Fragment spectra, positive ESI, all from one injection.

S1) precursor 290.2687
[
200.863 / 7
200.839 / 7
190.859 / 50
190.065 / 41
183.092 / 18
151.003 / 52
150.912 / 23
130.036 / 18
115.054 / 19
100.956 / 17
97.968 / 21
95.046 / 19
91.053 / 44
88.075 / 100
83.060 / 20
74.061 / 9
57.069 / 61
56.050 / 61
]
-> Tentative composition C16H36NO3+. RT 14.9 min.

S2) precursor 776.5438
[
327.959 / 18
197.046 / 21
184.072 / 50 <C9H12O4+•>
122.105 / 24
97.102 / 31
95.085 / 100 <C7H11+>
91.054 / 26 <C7H7+>
88.039 / 32 <C3H6NO2+>
86.098 / 26
83.086 / 19 <C6H11+>
81.070 / 70 <C6H9+>
71.085 / 81 <C5H11+>
70.068 / 20
69.069 / 83 <C5H9+>
67.054 / 68 <C5H7+>
57.070 / 59 <C4H9+>
56.056 / 21
55.056 / 22
]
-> Likely the lipid PS 35:1 (C41H78NO10P, [M+H]+). (p = 0.74). RT 14.8 min.

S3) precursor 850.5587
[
519.354 / 61
389.389 / 34
356.324 / 65
218.004 / 44
184.073 / 83 <C5H15NO4P+>
151.068 / 34
133.103 / 30
121.999 / 30 <C2H5NO3P+>
119.085 / 35 <C9H11+>
109.062 / 66
95.086 / 58 <C7H11+>
77.037 / 54
73.064 / 69 <C4H9O+>
71.085 / 46 <C5H11+>
67.054 / 100 <C5H7+>
60.081 / 48 <C3H10N+>
57.070 / 82 <C4H9+>
55.055 / 52 <C4H7+>
]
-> Likely the lipid PS 41:6 (C47H80NO10P, [M+H]+). This scan alone may not settle the call. (p = 0.79). RT 14.9 min.

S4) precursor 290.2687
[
290.267 / 79 <C16H36NO3+ (precursor)>
242.249 / 100 <C15H32NO+>
237.878 / 20
237.117 / 28
210.223 / 24
201.809 / 15
149.022 / 24
140.081 / 17
135.082 / 22
129.875 / 13
122.080 / 59 <C4H12NO3+>
118.086 / 32 <C5H12NO2+>
93.071 / 12 <C7H9+>
88.074 / 38
85.103 / 21
58.067 / 26
57.070 / 13 <C4H9+>
56.049 / 51 <C3H6N+>
]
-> Tentative composition C16H36NO3+. (p = 0.85). RT 14.9 min.
Chance of each structure: 0.24 16-hydroxypalmitic acid, O=C(O)CCCCCCCCCCCCCCCO as [M+NH4]+; 0.11 hydroxyhexadecanoate, CCCCCCCCCCCCCCC(O)C(=O)O as [M+NH4]+; 0.04 CCCCOCCOCCOCCNC(CC)C(C)C as [M+H]+; 0.61 not listed

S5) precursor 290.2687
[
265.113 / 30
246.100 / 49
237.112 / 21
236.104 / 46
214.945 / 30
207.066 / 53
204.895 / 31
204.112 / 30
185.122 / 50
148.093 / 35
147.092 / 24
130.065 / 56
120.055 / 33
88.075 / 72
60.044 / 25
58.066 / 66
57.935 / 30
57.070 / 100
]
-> Tentative composition C16H36NO3+. Some main peaks are unassigned, so the spectrum may be mixed. RT 14.8 min.

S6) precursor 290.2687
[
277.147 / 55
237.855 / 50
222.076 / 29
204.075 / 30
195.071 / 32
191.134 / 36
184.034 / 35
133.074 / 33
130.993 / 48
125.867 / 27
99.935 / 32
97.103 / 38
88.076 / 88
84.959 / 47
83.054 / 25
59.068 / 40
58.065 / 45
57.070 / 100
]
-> Tentative composition C16H36NO3+. Some main peaks are unassigned, so the spectrum may be mixed. RT 14.8 min.

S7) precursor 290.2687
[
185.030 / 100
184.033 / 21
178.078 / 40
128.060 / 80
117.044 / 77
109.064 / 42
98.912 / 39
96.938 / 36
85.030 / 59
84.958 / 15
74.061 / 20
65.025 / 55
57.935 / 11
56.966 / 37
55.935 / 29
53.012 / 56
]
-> Composition C16H36NO3+; not identified further. This scan alone may not settle the call. Some main peaks are unassigned, so the spectrum may be mixed. RT 14.9 min.

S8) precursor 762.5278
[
306.279 / 36 <C20H36NO+>
281.262 / 26
280.261 / 27
255.133 / 44
214.912 / 36
197.033 / 48 <C8H7NO5+•>
185.069 / 48 <C8H11NO4+•>
184.073 / 53 <C5H15NO4P+>
135.116 / 34
121.101 / 38 <C9H13+>
83.085 / 100 <C6H11+>
81.068 / 46
75.043 / 45 <C3H7O2+>
73.064 / 27
71.085 / 58 <C5H11+>
69.070 / 23 <C5H9+>
67.055 / 26 <C5H7+>
57.070 / 33 <C4H9+>
]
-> Likely the lipid PS 34:1 (C40H76NO10P, [M+H]+). (p = 0.90). RT 14.9 min.

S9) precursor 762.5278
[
306.278 / 15 <C20H36NO+>
184.073 / 8 <C5H15NO4P+>
135.111 / 14
123.115 / 16
111.117 / 14 <C8H15+>
109.099 / 11
97.101 / 22 <C7H13+>
95.084 / 10
93.070 / 16 <C7H9+>
88.039 / 11
85.101 / 21 <C6H13+>
83.086 / 25 <C6H11+>
81.070 / 32 <C6H9+>
71.085 / 55 <C5H11+>
69.068 / 16
67.056 / 14
58.073 / 14
57.070 / 100 <C4H9+>
]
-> Tentative composition C40H77NO10P+. Likely class: Glycerophospholipids. (p = 0.67). RT 14.8 min.

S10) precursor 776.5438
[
422.086 / 24
365.078 / 20
328.285 / 21 <C19H38NO3+>
251.947 / 25
184.075 / 27 <C12H10NO+>
155.009 / 24
135.117 / 22 <C10H15+>
97.100 / 31 <C7H13+>
95.086 / 60 <C7H11+>
89.060 / 22
86.103 / 25
83.086 / 100 <C6H11+>
81.069 / 50 <C6H9+>
71.086 / 93 <C5H11+>
69.070 / 60 <C5H9+>
67.054 / 50 <C5H7+>
57.070 / 64 <C4H9+>
55.054 / 81 <C4H7+>
]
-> Likely the lipid PS 35:1 (C41H78NO10P, [M+H]+). (p = 0.88). RT 14.8 min.

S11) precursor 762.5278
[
184.074 / 35 <C5H15NO4P+>
152.069 / 26
124.120 / 27
121.100 / 35
109.101 / 53 <C8H13+>
97.101 / 41 <C7H13+>
95.085 / 45 <C7H11+>
88.039 / 31 <C3H6NO2+>
86.104 / 27
85.101 / 28 <C6H13+>
83.086 / 31 <C6H11+>
81.070 / 51 <C6H9+>
79.055 / 22 <C6H7+>
72.043 / 25 <C3H6NO+>
71.085 / 100 <C5H11+>
69.070 / 26 <C5H9+>
57.069 / 78 <C4H9+>
55.054 / 44 <C4H7+>
]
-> C40H77NO10P+; most likely C40H76NO10P as [M+H]+. No structure assigned. (p = 0.96). RT 14.8 min.

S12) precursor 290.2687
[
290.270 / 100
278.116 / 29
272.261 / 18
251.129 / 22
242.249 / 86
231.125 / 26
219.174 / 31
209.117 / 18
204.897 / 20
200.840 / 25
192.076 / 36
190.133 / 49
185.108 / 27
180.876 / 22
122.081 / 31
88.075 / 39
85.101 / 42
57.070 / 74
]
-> C16H36NO3+; most likely C16H35NO3 as [M+H]+. No structure assigned. Some main peaks are unassigned, so the spectrum may be mixed. RT 14.8 min.

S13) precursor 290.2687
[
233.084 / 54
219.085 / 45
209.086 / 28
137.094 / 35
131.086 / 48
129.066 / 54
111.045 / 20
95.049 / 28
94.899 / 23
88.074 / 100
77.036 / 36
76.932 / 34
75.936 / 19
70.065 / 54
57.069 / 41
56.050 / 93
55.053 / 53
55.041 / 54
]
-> Composition C16H36NO3+; not identified further. This scan alone may not settle the call. RT 14.8 min.

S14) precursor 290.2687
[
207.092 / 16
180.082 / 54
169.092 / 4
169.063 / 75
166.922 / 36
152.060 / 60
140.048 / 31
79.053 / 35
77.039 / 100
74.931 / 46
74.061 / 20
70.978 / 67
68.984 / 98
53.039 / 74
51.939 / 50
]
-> Composition C16H36NO3+; not identified further. This scan alone may not settle the call. Some main peaks are unassigned, so the spectrum may be mixed. RT 14.8 min.

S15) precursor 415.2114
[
363.164 / 10
300.196 / 9
232.058 / 12
199.831 / 10
162.945 / 8
146.895 / 8
120.950 / 12
119.085 / 100 <C9H11+>
118.074 / 10
117.068 / 13
116.056 / 8
115.052 / 8
107.085 / 9 <C8H11+>
106.064 / 9
105.069 / 26 <C8H9+>
91.054 / 67 <C7H7+>
78.047 / 13 <C6H6+•>
77.039 / 9 <C6H5+>
]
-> Tentative composition C24H31O6+. (p = 0.79). RT 14.8 min.

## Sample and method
Sample origin: Tunicata
Mass spectrometer: 6545 Q-TOF LC/MS
Preparation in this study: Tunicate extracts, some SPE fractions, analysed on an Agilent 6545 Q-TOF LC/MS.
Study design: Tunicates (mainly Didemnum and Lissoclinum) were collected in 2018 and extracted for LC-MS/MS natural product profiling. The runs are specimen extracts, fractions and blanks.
Method: Agilent 6545 Q-TOF LC/MS
Material: tunicate
Data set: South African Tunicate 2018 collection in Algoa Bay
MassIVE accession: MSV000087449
